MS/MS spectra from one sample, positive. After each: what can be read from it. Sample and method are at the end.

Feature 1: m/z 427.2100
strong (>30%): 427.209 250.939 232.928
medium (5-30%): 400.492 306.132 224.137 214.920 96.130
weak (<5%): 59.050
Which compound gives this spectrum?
Best ion formula, uncertain: C20H36KO7+. This ion alone may not settle the call. Some main peaks are unassigned, so the spectrum may be mixed. tR 3.2 min.

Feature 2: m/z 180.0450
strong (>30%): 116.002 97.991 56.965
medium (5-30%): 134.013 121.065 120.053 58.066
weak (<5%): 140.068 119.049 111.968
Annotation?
Reads as calcium adduct ion (CaC6H10N3O+). Confidence 0.77. tR 3.2 min.

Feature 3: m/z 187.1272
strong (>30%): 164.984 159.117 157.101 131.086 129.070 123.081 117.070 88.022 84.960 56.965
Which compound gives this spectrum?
Not annotated. tR 3.3 min.

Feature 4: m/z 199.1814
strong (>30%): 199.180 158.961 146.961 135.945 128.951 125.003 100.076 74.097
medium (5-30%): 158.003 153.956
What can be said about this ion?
Best ion formula, uncertain: C11H23N2O+. This spectrum alone may not be enough to confirm it. Some main peaks are unassigned, so the spectrum may be mixed. tR 3.3 min.

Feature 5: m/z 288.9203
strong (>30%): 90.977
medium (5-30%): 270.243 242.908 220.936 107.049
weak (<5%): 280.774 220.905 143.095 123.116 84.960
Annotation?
Reads as inorganic or metal-containing ion. A better scan would help confirm this. Confidence 0.76. tR 3.2 min.

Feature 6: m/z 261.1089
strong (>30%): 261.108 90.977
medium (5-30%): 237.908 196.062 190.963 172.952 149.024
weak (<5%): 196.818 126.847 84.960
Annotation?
Reads as inorganic or metal-containing ion. Confidence 0.80. tR 3.3 min.

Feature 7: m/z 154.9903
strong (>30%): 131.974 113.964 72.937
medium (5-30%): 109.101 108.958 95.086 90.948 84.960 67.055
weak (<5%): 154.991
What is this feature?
Reads as inorganic or metal-containing ion. Confidence 0.80. tR 3.2 min.

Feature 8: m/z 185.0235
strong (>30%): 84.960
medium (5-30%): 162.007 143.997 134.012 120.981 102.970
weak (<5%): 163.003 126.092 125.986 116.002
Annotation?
Reads as calcium adduct ion (CaC5H9N2O3+). Confidence 0.93. tR 3.3 min.

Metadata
Sample origin: Homo sapiens
Instrument: Q Exactive
Run type: standard
Material: standard mix of compounds
Method: C18 positive ESI, Q Exactive
Project: Amerindians UrbanizationGradient
Repository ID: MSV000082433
